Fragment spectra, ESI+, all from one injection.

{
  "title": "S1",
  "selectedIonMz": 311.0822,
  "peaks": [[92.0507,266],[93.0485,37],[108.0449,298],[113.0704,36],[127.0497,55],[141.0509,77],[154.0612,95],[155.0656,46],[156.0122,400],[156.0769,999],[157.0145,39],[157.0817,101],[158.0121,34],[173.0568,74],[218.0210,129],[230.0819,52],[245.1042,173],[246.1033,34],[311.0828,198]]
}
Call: [M+H]+ of C12H14N4O4S, probably Sulfadimethoxine, COc1cc(NS(=O)(=O)c2ccc(N)cc2)nc(OC)n1. Likely class: Benzene and substituted derivatives. Confidence 0.79. RT = 3.8 min.
Annotated peaks: 311.0828 = C12H15N4O4S+ precursor; 245.1042 = C12H13N4O2+ loss of H2O2S; 218.0210 = C6H8N3O4S+ loss of C6H7N; 156.0769 = C6H10N3O2+; 156.0122 = C6H6NO2S+; 154.0612 = C6H8N3O2+; 127.0497 = C5H7N2O2+; 108.0449 = C6H6NO+
Possible structures for C12H14N4O4S [M+H]+ (probability): Sulfadimethoxine, COc1cc(NS(=O)(=O)c2ccc(N)cc2)nc(OC)n1, p=0.79; sulphamoprine, COc1cc(OC)nc(NS(=O)(=O)c2ccc(N)cc2)n1, p=0.09; Sulfadoxine, COc1ncnc(NS(=O)(=O)c2ccc(N)cc2)c1OC, p=0.05; not listed, p=0.07

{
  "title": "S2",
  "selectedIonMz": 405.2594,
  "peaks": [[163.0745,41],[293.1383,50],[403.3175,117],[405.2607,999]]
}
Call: Best ion formula, uncertain: C22H38NaO5+. A better scan would help confirm this. RT = 8.0 min

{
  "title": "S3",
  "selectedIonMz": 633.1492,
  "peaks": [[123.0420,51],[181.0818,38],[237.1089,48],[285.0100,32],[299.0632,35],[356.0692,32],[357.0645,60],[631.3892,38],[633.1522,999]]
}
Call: Likely siloxane background ion. A better scan would help confirm this. Confidence 0.93. RT = 8.8 min

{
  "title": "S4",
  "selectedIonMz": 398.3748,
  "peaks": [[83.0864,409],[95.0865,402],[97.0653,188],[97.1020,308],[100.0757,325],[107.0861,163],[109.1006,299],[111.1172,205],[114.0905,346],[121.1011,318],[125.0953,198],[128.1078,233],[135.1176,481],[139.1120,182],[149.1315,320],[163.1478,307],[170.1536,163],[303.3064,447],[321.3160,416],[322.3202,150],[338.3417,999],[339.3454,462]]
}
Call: Fragments with one fitting formula: 163.1478 C12H19+, 135.1176 C10H15+, 128.1078 C7H14NO+, 121.1011 C9H13+, 111.1172 C8H15+, 107.0861 C8H11+, 97.1020 C7H13+, 95.0865 C7H11+, 83.0864 C6H11+. RT = 9.1 min

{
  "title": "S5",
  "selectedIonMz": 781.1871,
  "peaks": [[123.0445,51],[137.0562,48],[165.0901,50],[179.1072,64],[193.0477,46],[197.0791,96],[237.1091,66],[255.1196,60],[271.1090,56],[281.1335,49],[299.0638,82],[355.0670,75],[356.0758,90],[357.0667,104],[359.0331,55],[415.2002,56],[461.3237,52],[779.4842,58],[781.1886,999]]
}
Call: Likely siloxane background ion. A better scan would help confirm this. Confidence 0.93. RT = 9.8 min

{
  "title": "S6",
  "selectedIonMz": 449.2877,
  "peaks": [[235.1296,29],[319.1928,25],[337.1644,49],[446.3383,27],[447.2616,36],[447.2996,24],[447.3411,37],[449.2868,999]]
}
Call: The ion is C24H42NaO6+. Another ion of the same compound would help confirm this. RT = 9.9 min

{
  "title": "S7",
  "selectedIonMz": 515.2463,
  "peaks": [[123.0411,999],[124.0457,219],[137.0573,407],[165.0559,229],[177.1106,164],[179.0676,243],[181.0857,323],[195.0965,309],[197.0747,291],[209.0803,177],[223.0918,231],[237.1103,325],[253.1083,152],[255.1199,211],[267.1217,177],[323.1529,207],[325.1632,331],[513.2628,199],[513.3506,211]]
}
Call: Likely formula C23H40O11 ([M+Na]+, ion C23H40NaO11+). Confidence 0.70. RT = 10.1 min.
Annotated peaks: 253.1083 = C13H17O5+; 223.0918 = C10H16NaO4+; 181.0857 = C10H13O3+; 179.0676 = C8H12NaO3+; 177.1106 = C8H17O4+

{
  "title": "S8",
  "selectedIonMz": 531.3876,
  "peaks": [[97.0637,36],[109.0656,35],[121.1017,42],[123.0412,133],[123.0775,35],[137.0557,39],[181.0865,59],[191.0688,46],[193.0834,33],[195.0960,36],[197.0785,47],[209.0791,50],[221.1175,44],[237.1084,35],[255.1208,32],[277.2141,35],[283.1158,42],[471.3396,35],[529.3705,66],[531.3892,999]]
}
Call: Fragments with one fitting formula: 121.1017 C9H13+, 109.0656 C7H9O+. RT = 10.6 min

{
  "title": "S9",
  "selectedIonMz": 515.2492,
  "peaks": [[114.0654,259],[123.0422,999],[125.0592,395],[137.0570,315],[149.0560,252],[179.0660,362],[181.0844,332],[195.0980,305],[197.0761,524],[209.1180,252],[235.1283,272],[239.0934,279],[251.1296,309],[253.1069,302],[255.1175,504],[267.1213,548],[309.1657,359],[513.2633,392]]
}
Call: Best ion formula, uncertain: C21H35N6O9+. The call may need more than this one scan. Confidence 0.68. RT = 10.7 min.
Annotated peaks: 209.1180 = C12H17O3+; 181.0844 = C10H13O3+; 125.0592 = C7H9O2+; 114.0654 = C4H8N3O+

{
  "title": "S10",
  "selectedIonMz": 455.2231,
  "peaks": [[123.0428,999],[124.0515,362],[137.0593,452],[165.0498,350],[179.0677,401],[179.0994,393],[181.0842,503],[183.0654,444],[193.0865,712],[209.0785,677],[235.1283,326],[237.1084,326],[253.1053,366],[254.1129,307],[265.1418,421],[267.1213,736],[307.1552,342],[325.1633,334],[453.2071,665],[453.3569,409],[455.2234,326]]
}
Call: Best ion formula, uncertain: C23H31N6O2S+. A better scan would help confirm this. Confidence 0.68. RT = 11.2 min.
Annotated peaks: 455.2234 = C23H31N6O2S+ precursor; 253.1053 = C17H17S+; 235.1283 = C10H15N6O+; 179.0677 = C6H7N6O+

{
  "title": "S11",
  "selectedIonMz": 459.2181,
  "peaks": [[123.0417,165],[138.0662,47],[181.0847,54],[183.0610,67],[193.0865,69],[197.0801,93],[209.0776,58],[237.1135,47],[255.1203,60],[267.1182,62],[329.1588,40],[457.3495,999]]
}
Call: Likely magnesium adduct ion: MgC16H38N3O8Cl+. A better scan would help confirm this. Confidence 0.82. RT = 11.2 min

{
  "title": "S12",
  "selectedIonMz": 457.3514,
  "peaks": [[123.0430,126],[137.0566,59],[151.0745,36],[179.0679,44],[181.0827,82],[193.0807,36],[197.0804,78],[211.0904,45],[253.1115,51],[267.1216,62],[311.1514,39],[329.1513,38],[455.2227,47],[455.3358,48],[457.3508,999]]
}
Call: Best ion formula, uncertain: C26H49O6+. A better scan would help confirm this. RT = 11.5 min

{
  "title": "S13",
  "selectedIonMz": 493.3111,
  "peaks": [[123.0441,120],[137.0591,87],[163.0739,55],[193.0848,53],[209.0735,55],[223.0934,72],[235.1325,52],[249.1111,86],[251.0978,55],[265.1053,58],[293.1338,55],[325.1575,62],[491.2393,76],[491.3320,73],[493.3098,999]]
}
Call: Best ion formula, uncertain: C26H46NaO7+. A better scan would help confirm this. Confidence 0.69. RT = 11.8 min.
Annotated peaks: 493.3098 = C26H46NaO7+ precursor; 293.1338 = C14H22NaO5+; 235.1325 = C14H19O3+; 223.0934 = C10H16NaO4+; 193.0848 = C11H13O3+

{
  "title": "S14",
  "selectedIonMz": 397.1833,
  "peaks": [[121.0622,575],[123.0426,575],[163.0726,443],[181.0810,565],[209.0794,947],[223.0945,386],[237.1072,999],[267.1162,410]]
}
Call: Likely formula C18H30O8 ([M+Na]+, ion C18H30NaO8+). A better scan would help confirm this. Confidence 0.91. RT = 12.0 min.
Annotated peaks: 163.0726 = C8H12NaO2+; 121.0622 = C6H10NaO+

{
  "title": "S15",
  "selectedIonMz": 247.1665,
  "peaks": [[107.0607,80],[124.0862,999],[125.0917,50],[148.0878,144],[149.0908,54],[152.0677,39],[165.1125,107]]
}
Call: Best ion formula, uncertain: C12H19N6+. Confidence 0.74. RT = 12.1 min.
Annotated peaks: 165.1125 = C8H13N4+ loss of C4H6N2; 148.0878 = C8H10N3+ loss of C4H9N3; 124.0862 = C6H10N3+; 107.0607 = C6H7N2+

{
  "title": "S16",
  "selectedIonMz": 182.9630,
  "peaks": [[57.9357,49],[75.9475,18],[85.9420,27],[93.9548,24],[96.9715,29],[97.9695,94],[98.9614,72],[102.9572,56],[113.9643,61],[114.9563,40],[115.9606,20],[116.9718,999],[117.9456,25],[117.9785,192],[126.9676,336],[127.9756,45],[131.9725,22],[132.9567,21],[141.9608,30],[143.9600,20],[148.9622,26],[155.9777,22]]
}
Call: Likely inorganic or metal-containing ion. Confidence 0.80. RT = 12.2 min

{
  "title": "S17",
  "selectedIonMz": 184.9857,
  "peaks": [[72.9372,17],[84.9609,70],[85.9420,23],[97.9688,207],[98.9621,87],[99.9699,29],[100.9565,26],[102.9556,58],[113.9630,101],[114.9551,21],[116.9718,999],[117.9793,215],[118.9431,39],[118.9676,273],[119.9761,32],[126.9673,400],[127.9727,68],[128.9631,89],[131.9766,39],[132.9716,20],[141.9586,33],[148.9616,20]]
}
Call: Likely inorganic or metal-containing ion. Confidence 0.80. RT = 12.2 min

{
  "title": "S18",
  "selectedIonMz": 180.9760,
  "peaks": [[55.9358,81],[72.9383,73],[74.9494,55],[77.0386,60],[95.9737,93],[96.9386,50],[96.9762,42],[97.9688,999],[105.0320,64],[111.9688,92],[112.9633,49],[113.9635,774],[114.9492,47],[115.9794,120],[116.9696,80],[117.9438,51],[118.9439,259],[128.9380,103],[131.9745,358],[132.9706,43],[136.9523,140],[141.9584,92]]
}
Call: Likely inorganic or metal-containing ion. Confidence 0.80. RT = 12.2 min

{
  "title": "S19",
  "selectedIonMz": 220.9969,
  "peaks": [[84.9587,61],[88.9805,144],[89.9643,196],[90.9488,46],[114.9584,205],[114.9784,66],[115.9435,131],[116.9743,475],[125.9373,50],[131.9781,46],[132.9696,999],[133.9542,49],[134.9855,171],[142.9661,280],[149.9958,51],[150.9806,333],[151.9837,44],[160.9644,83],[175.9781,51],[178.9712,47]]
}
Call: Likely inorganic or metal-containing ion. Confidence 0.80. RT = 12.3 min

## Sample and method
Acquired on: maXis
This injection: run type: blank
Dataset: Urine Storage Study 5.16.22
